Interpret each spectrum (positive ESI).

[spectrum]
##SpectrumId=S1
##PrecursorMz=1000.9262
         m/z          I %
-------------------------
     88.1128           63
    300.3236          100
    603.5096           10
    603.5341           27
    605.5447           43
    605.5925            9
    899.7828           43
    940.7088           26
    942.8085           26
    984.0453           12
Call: Ion formula probably C64H122NO6+. This scan alone may not settle the call. tR 10.9 min.

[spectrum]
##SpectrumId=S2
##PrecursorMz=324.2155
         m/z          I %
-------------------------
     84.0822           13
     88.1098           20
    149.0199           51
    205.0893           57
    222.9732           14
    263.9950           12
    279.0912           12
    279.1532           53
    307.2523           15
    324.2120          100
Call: Ion formula probably C18H30NO4+. The call may need more than this one scan. tR 11.0 min.

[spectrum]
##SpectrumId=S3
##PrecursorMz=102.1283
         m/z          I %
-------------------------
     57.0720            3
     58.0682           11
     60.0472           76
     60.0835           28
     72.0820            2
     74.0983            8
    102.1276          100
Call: Ion formula probably C6H16N+. tR 11.2 min.

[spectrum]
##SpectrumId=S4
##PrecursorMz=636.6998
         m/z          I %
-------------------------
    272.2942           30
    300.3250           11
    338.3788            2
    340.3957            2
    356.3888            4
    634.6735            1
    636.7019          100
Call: Tentative formulas, best first: C43H90NO+ 0.88. Assuming C43H90NO+: fragments: 356.3888 C23H50NO+, 340.3957 C23H50N+, 338.3788 C23H48N+, 300.3250 C19H42NO+, 272.2942 C17H38NO+. tR 11.4 min.

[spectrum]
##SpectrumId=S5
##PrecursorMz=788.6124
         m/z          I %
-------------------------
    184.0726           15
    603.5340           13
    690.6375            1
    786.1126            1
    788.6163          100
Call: C44H87NO8P+; most likely C44H86NO8P as [M+H]+. No structure assigned. Estimated probability 0.79. tR 11.5 min.
Peaks: m/z 184.0726 C5H15NO4P+; m/z 603.5340 C39H71O4+; m/z 788.6163 C44H87NO8P+ precursor

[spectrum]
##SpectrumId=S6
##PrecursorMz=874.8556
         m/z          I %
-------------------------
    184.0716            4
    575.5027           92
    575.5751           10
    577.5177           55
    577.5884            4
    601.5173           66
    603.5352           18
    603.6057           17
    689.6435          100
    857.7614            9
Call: Ion formula probably C57H112NO4+. Another ion of the same compound would help confirm this. Estimated probability 0.65. tR 11.5 min.
Peaks: m/z 575.5751 C39H75O2+; m/z 577.5177 C37H69O4+; m/z 577.5884 C39H77O2+; m/z 603.6057 C41H79O2+; m/z 689.6435 C45H85O4+

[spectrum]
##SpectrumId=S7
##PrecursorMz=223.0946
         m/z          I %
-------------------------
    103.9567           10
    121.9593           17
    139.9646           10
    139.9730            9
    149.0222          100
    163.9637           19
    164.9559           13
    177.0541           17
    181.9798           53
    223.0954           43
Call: Ion formula probably C12H15O4+. Another ion of the same compound would help confirm this. tR 11.5 min.

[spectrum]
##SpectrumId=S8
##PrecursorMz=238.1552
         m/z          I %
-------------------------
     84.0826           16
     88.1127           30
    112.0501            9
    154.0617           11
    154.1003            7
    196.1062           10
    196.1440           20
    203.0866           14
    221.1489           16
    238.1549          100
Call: Losses from the precursor: C2H2O to 196.1440. Low-mass fragments fit 88.1127 C5H14N+. tR 12.2 min.

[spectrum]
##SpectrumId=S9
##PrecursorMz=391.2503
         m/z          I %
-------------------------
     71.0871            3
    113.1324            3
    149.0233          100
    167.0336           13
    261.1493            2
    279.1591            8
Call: Tentative formulas, best first: C23H35O5+ 0.17. tR 12.2 min.

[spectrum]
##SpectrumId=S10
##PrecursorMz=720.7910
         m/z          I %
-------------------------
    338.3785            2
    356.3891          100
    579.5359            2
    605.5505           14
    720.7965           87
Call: Tentative formulas, best first: C49H102NO+ 0.48. tR 12.5 min.

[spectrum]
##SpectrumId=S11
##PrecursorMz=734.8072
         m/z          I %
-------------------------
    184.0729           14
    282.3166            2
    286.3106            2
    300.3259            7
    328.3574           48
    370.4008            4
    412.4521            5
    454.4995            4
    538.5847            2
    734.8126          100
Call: Tentative formulas, best first: C50H104NO+ 0.26. tR 12.5 min.

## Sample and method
Organism or sample type: Mus musculus
This injection: material: dorsal root ganglia; strain: C57BL/6; time: 24 weeks of age; treatment: high-fat diet
Study: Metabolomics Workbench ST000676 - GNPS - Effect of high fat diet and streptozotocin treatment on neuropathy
